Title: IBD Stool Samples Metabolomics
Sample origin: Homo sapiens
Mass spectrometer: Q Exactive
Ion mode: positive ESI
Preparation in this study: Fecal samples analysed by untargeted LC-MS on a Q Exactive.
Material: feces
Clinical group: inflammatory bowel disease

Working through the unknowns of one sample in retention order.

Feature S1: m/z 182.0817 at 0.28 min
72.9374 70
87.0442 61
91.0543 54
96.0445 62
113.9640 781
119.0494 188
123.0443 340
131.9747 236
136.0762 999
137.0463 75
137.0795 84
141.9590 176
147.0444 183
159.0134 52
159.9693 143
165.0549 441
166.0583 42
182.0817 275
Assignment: Likely Tyrosine, NC(Cc1ccc(O)cc1)C(=O)O (C9H11NO3, [M+H]+). Likely class: Carboxylic acids and derivatives.
Annotated peaks: 182.0817: C9H12NO3+ precursor; 165.0549: C9H9O3+ (NH3 lost); 147.0444: C9H7O2+ (H2O + NH3 lost); 136.0762: C8H10NO+ tyrosine immonium; 123.0443: C7H7O2+ (C2H5NO lost); 119.0494: C8H7O+ (CH5NO2 lost); 96.0445: C5H6NO+ (C4H6O2 lost); 91.0543: C7H7+ benzyl/tropylium; 87.0442: C4H7O2+ (C5H5NO lost)
Chance of each structure for C9H11NO3 [M+H]+: 79% Tyrosine, NC(Cc1ccc(O)cc1)C(=O)O; 21% none of these

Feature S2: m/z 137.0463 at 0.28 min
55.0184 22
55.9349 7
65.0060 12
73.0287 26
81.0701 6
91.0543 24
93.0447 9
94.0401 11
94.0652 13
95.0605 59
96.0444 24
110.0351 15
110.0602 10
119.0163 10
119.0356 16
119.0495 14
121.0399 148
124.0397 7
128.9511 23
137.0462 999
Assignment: Ion formula C5H5N4O+; adduct and structure open.

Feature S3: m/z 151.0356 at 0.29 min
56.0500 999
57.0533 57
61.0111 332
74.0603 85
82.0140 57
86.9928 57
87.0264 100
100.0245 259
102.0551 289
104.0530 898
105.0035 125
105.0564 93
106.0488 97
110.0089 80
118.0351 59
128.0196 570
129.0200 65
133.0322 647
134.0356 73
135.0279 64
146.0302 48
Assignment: Likely magnesium adduct ion: MgC5H7N2O2+. A better scan would help confirm this.

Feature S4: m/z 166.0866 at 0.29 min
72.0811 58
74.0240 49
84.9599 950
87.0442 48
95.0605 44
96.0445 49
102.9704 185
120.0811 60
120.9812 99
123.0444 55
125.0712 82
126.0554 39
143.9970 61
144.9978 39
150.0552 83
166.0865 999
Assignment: Ion formula C9H12NO2+; adduct and structure open. A better scan would help confirm this. Some main peaks are unassigned, so the spectrum may be mixed.

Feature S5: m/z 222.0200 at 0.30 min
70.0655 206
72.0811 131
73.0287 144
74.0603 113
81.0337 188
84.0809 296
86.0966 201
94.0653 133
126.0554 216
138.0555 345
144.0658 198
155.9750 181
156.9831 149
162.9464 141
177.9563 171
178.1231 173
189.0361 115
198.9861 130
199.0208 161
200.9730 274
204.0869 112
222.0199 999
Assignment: Ion formula probably C5H13KNO4S+. The call may need more than this one scan.

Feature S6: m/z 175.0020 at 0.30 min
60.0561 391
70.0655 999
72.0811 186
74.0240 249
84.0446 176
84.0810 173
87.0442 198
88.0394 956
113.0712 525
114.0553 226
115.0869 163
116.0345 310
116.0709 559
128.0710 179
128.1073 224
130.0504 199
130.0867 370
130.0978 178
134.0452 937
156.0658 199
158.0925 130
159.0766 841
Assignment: Ion formula probably C5H4KN4O+. This ion alone may not settle the call. Some main peaks are unassigned, so the spectrum may be mixed.

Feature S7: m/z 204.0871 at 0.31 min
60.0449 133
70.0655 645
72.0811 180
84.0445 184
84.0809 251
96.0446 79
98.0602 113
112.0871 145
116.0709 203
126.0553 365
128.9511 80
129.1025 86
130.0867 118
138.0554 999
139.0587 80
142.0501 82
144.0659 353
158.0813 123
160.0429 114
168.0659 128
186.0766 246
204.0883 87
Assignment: [M+H-H2O]+ of C8H15NO6; probably N-acetylglucosamine, CC(=O)NC1C(O)OC(CO)C(O)C1O or a near isomer. Likely class: Organooxygen compounds.
Annotated peaks: 204.0883: C8H14NO5+ precursor; 186.0766: C8H12NO4+ (H2O lost); 168.0659: C8H10NO3+ (2 H2O lost); 158.0813: C7H12NO3+ (CH2O2 lost); 144.0659: C6H10NO3+ (C2H4O2 lost); 142.0501: C6H8NO3+ (C2H6O2 lost); 138.0554: C7H8NO2+ (CH6O3 lost); 130.0867: C6H12NO2+ (C2H2O3 lost); 126.0553: C6H8NO2+ (C2H6O3 lost); 116.0709: C5H10NO2+ (C3H4O3 lost); 98.0602: C5H8NO+; 96.0446: C5H6NO+; 84.0809: C5H10N+; 84.0445: C4H6NO+; 72.0811: C4H10N+; 70.0655: C4H8N+; 60.0449: C2H6NO+
Chance of each structure for C8H15NO6 [M+H-H2O]+: 38% N-acetylglucosamine, CC(=O)NC1C(O)OC(CO)C(O)C1O; 5% N-Acetyl-D-Mannosamine, CC(=O)NC(C=O)C(O)C(O)C(O)CO; 4% CC(=O)NC1C(O)C(O)OC(CO)C1O; 53% none of these

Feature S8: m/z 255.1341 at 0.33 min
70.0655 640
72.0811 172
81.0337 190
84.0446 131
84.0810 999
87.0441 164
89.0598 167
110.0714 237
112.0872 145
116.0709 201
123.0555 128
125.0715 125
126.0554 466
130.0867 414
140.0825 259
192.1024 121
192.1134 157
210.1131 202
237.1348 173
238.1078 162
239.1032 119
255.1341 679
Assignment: Likely formula C12H18N2O4 ([M+H]+, ion C12H19N2O4+). Likely class: Carboxylic acids and derivatives.
Annotated peaks: 255.1341: C12H19N2O4+ precursor; 239.1032: C11H15N2O4+ (CH4 lost); 238.1078: C12H16NO4+ (NH3 lost); 210.1131: C11H16NO3+ (CH3NO lost); 192.1024: C11H14NO2+ (CH5NO2 lost); 130.0867: C6H12NO2+; 126.0554: C6H8NO2+; 125.0715: C6H9N2O+; 123.0555: C6H7N2O+; 116.0709: C5H10NO2+; 89.0598: C4H9O2+; 87.0441: C4H7O2+; 84.0810: C5H10N+; 84.0446: C4H6NO+; 81.0337: C5H5O+; 72.0811: C4H10N+; 70.0655: C4H8N+

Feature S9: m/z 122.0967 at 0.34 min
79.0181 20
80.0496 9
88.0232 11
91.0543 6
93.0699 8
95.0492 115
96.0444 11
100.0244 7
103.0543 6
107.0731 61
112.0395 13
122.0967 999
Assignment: Likely formula C8H11N ([M+H]+, ion C8H12N+).

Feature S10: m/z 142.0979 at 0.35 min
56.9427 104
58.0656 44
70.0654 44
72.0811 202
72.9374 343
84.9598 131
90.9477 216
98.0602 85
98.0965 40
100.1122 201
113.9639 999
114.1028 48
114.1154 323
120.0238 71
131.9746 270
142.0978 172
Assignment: Ion formula probably C6H12N3O+. The call may need more than this one scan. Some main peaks are unassigned, so the spectrum may be mixed.

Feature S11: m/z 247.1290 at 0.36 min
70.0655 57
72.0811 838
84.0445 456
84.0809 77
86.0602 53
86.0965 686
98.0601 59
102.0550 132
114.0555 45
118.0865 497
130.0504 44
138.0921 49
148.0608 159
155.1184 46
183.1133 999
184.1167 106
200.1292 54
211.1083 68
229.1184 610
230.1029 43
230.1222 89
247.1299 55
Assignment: [M+H]+ of C10H18N2O5; a weak lead is H-glu-val-oh, CC(C)C(NC(=O)C(N)CCC(=O)O)C(=O)O or something close to it. Likely class: Carboxylic acids and derivatives.
Annotated peaks: 247.1299: C10H19N2O5+ precursor; 230.1029: C10H16NO5+ (NH3 lost); 229.1184: C10H17N2O4+ (H2O lost); 211.1083: C10H15N2O3+ (2 H2O lost); 183.1133: C9H15N2O2+ (CH2O2 + H2O lost); 155.1184: C8H15N2O+ (C2H4O4 lost); 148.0608: C5H10NO4+ (C5H9NO lost); 138.0921: C8H12NO+; 130.0504: C5H8NO3+; 118.0865: C5H12NO2+; 114.0555: C5H8NO2+; 102.0550: C4H8NO2+; 98.0601: C5H8NO+; 86.0965: C5H12N+; 86.0602: C4H8NO+; 84.0809: C5H10N+; 84.0445: C4H6NO+; 72.0811: C4H10N+; 70.0655: C4H8N+
Chance of each structure for C10H18N2O5 [M+H]+: 63% H-glu-val-oh, CC(C)C(NC(=O)C(N)CCC(=O)O)C(=O)O; 4% gamma-glutamylvaline, CC(C)C(NC(=O)CCC(N)C(=O)O)C(=O)O; 33% none of these

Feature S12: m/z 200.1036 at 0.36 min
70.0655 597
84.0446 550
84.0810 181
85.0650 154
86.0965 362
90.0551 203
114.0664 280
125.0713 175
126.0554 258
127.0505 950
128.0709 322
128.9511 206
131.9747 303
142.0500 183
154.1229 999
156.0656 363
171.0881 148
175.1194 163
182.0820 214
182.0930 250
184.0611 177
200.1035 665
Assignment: Ion formula probably C8H14N3O3+.
Annotated peaks: 200.1035: C8H14N3O3+ precursor; 182.0930: C8H12N3O2+ (H2O lost); 156.0656: C7H10NO3+ (CH4N2 lost); 142.0500: C6H8NO3+ (C2H6N2 lost); 128.0709: C6H10NO2+ (C2H4N2O lost); 127.0505: C5H7N2O2+ (C3H7NO lost); 126.0554: C6H8NO2+ (C2H6N2O lost); 125.0713: C6H9N2O+ (C2H5NO2 lost); 114.0664: C4H8N3O+ (C4H6O2 lost); 90.0551: C3H8NO2+; 86.0965: C5H12N+; 85.0650: C5H9O+; 84.0810: C5H10N+; 84.0446: C4H6NO+; 70.0655: C4H8N+

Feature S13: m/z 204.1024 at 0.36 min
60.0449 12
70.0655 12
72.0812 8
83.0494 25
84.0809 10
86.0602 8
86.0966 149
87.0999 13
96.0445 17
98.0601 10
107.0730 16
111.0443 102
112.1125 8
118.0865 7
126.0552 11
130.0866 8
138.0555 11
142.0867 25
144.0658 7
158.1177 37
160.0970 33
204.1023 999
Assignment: Ion formula probably C12H14NO2+.

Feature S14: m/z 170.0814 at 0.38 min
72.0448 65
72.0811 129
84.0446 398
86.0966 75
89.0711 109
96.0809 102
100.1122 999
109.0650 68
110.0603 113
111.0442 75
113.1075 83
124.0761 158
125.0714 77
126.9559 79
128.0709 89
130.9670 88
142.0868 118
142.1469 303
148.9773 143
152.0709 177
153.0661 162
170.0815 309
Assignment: Ion formula probably C8H12NO3+. Some main peaks are unassigned, so the spectrum may be mixed.

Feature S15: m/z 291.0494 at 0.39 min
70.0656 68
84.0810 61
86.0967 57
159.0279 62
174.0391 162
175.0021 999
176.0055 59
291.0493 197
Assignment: [M+K]+ of C10H12N4O4; a weak lead is Deoxyinosine, O=c1[nH]cnc2c1ncn2C1CC(O)C(CO)O1 or something close to it. This ion alone may not settle the call.
Annotated peaks: 291.0493: C10H12KN4O4+ precursor; 174.0391: C4H6N4O4+•; 84.0810: C5H10N+; 70.0656: C4H8N+
